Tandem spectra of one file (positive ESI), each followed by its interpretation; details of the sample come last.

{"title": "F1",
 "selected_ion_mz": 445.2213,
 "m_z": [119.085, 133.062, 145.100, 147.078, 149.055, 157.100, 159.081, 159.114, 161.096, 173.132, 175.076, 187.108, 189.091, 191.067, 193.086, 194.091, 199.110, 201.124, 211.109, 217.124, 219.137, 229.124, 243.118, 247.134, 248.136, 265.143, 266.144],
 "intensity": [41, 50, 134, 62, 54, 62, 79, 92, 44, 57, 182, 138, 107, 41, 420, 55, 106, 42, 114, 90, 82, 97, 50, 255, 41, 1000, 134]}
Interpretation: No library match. No formula scored well. RT 8.4 min.

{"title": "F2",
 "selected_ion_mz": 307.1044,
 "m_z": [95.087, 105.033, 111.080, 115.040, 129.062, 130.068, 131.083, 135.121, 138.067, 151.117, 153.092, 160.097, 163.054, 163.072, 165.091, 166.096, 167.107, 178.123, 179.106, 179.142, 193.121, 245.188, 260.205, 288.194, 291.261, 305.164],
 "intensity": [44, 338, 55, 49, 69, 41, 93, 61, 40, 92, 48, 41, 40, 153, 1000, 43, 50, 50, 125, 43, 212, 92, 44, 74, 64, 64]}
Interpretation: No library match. Candidate ion formulas, none certain: C13H15N4O5+ (score 0.23, explains 72%). RT 11.1 min.

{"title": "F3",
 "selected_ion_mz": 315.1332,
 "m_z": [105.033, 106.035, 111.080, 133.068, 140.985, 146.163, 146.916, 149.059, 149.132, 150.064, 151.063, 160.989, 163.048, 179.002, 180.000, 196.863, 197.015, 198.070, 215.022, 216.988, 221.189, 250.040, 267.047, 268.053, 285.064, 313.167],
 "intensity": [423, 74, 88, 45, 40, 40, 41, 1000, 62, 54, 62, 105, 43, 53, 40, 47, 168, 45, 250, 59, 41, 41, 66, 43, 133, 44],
 "ann": ["C7H5O+", "", "C7H11O+", "", "", "", "", "C9H9O2+ loss of C8H10N2O2", "", "", "", "", "", "", "", "", "", "", "", "", "", "", "", "", "", ""]}
Interpretation: Tentative composition C17H19N2O4+. Estimated probability 0.67. RT 9.3 min.

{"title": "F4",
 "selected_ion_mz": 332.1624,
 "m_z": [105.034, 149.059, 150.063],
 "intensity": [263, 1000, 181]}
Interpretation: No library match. Candidate ion formulas, none certain: C17H22N3O4+ (score 0.11, explains 72%). RT 6.2 min.

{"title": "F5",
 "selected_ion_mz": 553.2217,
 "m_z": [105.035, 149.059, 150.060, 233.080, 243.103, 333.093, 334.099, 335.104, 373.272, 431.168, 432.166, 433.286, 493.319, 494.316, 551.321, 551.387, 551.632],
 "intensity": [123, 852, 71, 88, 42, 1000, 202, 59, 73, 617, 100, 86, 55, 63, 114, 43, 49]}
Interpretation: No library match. Candidate ion formulas, none certain: C27H38O10P+ (score 0.11, explains 79%). RT 11.0 min.

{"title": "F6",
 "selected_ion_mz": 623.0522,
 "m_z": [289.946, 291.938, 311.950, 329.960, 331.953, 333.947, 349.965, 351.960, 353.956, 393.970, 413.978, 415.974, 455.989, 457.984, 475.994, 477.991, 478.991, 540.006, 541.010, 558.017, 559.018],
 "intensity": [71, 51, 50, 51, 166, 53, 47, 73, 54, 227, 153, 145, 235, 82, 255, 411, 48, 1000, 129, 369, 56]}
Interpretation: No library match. Candidate ion formulas, none certain: C17H25N2O19P2+ (score 0.11, explains 100%). RT 9.5 min.

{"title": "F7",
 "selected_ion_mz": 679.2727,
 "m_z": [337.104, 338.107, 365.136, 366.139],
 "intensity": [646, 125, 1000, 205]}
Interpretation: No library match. Candidate ion formulas, none certain: C37H43O12+ (score 0.15, explains 100%). RT 11.2 min.

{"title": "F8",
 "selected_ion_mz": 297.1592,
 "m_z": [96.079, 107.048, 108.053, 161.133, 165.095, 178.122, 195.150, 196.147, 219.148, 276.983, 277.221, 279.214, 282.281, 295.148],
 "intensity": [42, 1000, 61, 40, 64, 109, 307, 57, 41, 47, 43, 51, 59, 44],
 "ann": ["C6H10N+", "C7H7O+ loss of C11H14N2O", "", "C12H17+ loss of C6H4N2O2", "", "C11H16NO+ loss of C7H5NO", "", "", "", "", "", "", "", ""]}
Interpretation: C18H21N2O2+; most likely C18H20N2O2 as [M+H]+. No structure assigned. Estimated probability 0.83. RT 10.0 min.

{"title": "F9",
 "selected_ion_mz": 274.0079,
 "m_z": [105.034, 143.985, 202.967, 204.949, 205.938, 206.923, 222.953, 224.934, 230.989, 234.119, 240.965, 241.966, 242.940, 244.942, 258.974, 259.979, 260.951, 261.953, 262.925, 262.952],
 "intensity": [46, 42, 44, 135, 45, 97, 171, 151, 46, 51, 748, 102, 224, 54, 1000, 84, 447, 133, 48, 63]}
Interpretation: Likely inorganic or metal-containing ion. Estimated probability 0.80. RT 7.8 min.

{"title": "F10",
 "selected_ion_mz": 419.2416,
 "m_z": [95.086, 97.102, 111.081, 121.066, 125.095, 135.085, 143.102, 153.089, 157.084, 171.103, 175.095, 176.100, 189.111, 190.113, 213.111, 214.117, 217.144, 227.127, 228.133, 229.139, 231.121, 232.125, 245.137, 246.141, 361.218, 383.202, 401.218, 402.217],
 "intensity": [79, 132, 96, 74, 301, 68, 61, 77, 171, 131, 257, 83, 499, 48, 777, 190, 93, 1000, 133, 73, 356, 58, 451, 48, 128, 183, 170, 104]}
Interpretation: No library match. No formula scored well. Precursor loses NH3 to 402.217. Low-mass fragments fit 97.102 C7H13+, 95.086 C7H11+. RT 9.6 min.

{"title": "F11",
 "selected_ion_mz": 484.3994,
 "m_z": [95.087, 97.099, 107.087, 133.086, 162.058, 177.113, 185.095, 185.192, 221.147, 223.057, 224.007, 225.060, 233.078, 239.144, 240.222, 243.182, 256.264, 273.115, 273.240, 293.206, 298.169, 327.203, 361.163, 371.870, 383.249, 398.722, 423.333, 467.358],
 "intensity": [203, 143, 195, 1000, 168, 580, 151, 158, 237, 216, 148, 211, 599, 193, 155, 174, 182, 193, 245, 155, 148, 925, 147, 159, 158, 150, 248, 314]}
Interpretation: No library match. No formula scored well. Low-mass fragments fit 107.087 C8H11+, 97.099 C7H13+, 95.087 C7H11+. RT 11.1 min.

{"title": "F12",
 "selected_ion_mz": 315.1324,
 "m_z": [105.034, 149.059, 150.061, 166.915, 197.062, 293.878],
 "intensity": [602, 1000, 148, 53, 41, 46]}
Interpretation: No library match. Candidate ion formulas, none certain: C17H19N2O4+ (score 0.24, explains 66%). RT 7.7 min.

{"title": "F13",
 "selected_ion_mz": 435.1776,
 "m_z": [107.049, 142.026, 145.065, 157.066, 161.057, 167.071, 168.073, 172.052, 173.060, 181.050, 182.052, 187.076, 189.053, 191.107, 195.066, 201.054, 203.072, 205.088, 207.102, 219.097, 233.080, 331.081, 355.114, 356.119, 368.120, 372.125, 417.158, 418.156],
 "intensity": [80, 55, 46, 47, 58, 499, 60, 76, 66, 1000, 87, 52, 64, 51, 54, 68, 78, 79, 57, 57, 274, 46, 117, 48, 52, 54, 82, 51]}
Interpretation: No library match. Candidate ion formulas, none certain: C21H27N2O8+ (score 0.13, explains 92%). RT 8.6 min.

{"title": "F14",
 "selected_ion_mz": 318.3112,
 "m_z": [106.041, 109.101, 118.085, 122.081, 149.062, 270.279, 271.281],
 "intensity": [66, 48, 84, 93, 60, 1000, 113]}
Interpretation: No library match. Candidate ion formulas, none certain: C17H40N3O2+ (score 0.10, explains 40%). Low-mass fragments fit 118.085 C5H12NO2+. RT 9.7 min.

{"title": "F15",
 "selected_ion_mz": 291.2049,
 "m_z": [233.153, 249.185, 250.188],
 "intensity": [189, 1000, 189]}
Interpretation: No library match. Candidate ion formulas, none certain: C17H27N2O2+ (score 0.11, explains 66%). RT 10.9 min.

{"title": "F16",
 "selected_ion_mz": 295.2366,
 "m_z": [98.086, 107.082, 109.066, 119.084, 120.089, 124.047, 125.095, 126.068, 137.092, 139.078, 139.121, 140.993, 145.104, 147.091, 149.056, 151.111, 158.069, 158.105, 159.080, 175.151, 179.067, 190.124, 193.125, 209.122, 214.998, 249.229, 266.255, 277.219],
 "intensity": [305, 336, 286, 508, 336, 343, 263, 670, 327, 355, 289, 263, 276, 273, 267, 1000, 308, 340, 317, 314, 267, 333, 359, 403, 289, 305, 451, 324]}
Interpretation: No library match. Candidate ion formulas, none certain: C17H31N2O2+ (score 0.19, explains 43%). Precursor loses CH2O2 to 249.229. RT 9.7 min.

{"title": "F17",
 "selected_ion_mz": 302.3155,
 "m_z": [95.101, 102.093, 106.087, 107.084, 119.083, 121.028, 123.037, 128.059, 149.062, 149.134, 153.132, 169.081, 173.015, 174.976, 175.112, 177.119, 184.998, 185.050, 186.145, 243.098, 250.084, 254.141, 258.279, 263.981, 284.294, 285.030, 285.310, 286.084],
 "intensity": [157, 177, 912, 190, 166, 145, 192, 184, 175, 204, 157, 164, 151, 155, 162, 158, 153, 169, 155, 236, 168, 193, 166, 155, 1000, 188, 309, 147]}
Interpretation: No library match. No formula scored well. RT 9.7 min.

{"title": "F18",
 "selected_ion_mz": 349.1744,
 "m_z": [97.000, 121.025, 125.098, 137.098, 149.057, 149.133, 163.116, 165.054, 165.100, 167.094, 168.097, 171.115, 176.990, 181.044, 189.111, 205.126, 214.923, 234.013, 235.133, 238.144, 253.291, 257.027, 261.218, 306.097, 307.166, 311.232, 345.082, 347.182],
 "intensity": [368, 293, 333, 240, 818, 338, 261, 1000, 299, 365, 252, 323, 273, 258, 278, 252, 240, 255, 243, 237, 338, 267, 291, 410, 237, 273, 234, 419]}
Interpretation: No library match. No formula scored well. Precursor loses C2H2O to 307.166. Low-mass fragments fit 149.133 C11H17+. RT 10.2 min.

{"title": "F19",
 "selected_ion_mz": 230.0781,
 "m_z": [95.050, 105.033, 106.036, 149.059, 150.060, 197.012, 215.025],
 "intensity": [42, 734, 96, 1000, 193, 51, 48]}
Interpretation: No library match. Candidate ion formulas, none certain: C8H12N3O5+ (score 0.47, explains 49%). RT 9.4 min.

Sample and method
Species named by the depositors: Colostethus panamansis
Acquired on: maXis
Study design: Bacterial isolates cultured from the skin of Panamanian rocket frogs were extracted and profiled by LC-MS/MS to map metabolites onto a 3D frog model. Isolates come from dorsal and ventral body regions of four frogs. Controls include an R2A medium blank and pure compounds.
Medium: R2A broth
Setting: ventral skin
Extract: ethyl acetate
Data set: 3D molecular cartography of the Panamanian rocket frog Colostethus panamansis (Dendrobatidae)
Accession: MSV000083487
